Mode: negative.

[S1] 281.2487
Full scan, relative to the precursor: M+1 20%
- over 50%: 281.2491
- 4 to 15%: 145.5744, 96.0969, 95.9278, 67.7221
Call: Ion formula probably C18H33O2-. This scan alone may not settle the call. tR 11.5 min. Energy setting: 77.

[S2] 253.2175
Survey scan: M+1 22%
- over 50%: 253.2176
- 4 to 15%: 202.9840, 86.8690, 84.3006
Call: Composition C16H29O2-; not identified further. This scan alone may not settle the call. tR 11.4 min. Energy setting: 77.

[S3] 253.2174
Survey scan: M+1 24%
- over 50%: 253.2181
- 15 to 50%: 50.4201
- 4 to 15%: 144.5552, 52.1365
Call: Ion formula probably C16H29O2-. This scan alone may not settle the call. tR 11.4 min. Energy setting: 77.

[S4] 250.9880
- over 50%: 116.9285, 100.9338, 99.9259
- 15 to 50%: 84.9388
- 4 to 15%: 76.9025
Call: Reads as inorganic or metal-containing ion. tR 11.5 min. Energy setting: 77.

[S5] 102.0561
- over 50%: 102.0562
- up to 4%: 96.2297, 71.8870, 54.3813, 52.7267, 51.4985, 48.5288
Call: Composition C4H8NO2-; not identified further. This scan alone may not settle the call. tR 11.5 min. Energy setting: 77.

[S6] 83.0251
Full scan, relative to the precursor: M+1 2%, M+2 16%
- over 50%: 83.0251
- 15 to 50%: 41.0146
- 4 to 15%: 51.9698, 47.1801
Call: Composition C3H3N2O-; not identified further. This scan alone may not settle the call. tR 11.4 min. Energy setting: 77.
Chance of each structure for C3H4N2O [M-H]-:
- 1,3-Dihydroimidazol-2-one, O=c1[nH]cc[nH]1, p=0.10
- something else, p=0.90

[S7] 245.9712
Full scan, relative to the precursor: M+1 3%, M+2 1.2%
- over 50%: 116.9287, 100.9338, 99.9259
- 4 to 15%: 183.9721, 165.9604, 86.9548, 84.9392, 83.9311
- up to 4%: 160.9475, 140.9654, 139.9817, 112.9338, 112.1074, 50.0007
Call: Reads as inorganic or metal-containing ion. tR 11.5 min. Energy setting: 77.

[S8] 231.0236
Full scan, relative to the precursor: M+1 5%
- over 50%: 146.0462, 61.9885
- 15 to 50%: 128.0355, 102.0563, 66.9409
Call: No annotation. tR 11.4 min. Energy setting: 77.

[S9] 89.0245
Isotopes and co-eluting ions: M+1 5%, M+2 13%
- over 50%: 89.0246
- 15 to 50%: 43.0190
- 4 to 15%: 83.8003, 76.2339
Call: Composition C3H5O3-; not identified further. This scan alone may not settle the call. tR 11.4 min. Energy setting: 77.
Peak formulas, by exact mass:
- 89.0246 C3H5O3- (precursor)
- 43.0190 C2H3O- (CH2O2 lost)

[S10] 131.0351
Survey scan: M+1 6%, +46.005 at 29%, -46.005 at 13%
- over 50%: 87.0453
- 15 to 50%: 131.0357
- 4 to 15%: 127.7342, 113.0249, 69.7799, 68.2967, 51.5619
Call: Composition C5H7O4-; not identified further. Class: Fatty Acyls. tR 11.5 min. Energy setting: 77.
Peak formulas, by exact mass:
- 131.0357 C5H7O4- (precursor)
- 113.0249 C5H5O3- (H2O lost)
- 87.0453 C4H7O2- (CO2 lost)

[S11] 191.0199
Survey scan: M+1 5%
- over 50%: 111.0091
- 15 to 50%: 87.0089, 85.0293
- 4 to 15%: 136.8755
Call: [M-H]- of C6H8O7; a weak lead is Citric acid, O=C(O)CC(O)(CC(=O)O)C(=O)O or something close to it. tR 11.5 min. Energy setting: 77.
Chance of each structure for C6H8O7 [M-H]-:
- Citric acid, O=C(O)CC(O)(CC(=O)O)C(=O)O, p=0.36
- 2-(dioxiran-3-ylmethyl)-2-hydroxybutanedioic acid, O=C(O)CC(O)(CC1OO1)C(=O)O, p=0.05
- 2-[(3R)-3,5,5-trihydroxy-2-oxooxolan-3-yl]acetic acid, O=C(O)CC1(O)CC(O)(O)OC1=O, p=0.05
- something else, p=0.54
Peak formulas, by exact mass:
- 111.0091 C5H3O3- (CH4O4 lost)
- 87.0089 C3H3O3- (C3H4O4 lost)
- 85.0293 C4H5O2- (C2H2O5 lost)

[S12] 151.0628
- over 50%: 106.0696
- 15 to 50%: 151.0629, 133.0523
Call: Ion formula probably C6H7N4O-. This scan alone may not settle the call. Some main peaks are unassigned, so the spectrum may be mixed. tR 11.5 min. Energy setting: 77.

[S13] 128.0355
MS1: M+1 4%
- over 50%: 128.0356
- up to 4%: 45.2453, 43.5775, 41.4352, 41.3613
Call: Ion formula probably C5H6NO3-. This scan alone may not settle the call. tR 11.4 min. Energy setting: 77.

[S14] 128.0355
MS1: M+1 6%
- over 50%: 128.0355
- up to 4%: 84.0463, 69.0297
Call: Composition C5H6NO3-; not identified further. This scan alone may not settle the call. tR 11.5 min. Energy setting: 77.
Peak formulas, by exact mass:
- 128.0355 C5H6NO3- (precursor)
- 84.0463 C4H6NO- (CO2 lost)

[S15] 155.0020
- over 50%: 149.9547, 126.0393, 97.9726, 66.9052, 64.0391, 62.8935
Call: Reads as inorganic or metal-containing ion. tR 11.4 min. Energy setting: 77.

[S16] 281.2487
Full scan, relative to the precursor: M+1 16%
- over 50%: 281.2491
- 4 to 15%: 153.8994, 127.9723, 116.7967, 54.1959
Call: Composition C18H33O2-; not identified further. This scan alone may not settle the call. tR 11.4 min. Energy setting: 77.

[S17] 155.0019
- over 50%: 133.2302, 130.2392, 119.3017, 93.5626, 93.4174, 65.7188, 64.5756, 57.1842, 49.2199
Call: Ion formula probably C3H7O5S-. This scan alone may not settle the call. Some main peaks are unassigned, so the spectrum may be mixed. tR 11.5 min. Energy setting: 77.

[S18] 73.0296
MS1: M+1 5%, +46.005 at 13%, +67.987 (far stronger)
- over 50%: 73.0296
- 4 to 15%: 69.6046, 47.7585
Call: Ion formula probably C3H5O2-. This scan alone may not settle the call. tR 11.4 min. Energy setting: 77.

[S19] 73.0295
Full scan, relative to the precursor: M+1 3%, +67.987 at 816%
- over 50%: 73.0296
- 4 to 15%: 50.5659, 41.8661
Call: Composition C3H5O2-; not identified further. This scan alone may not settle the call. tR 11.5 min. Energy setting: 77.

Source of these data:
MS platform: Thermo Orbitrap Exploris 240
Run type: pooled QC
Sample metadata: material: Bacterial cells
Project: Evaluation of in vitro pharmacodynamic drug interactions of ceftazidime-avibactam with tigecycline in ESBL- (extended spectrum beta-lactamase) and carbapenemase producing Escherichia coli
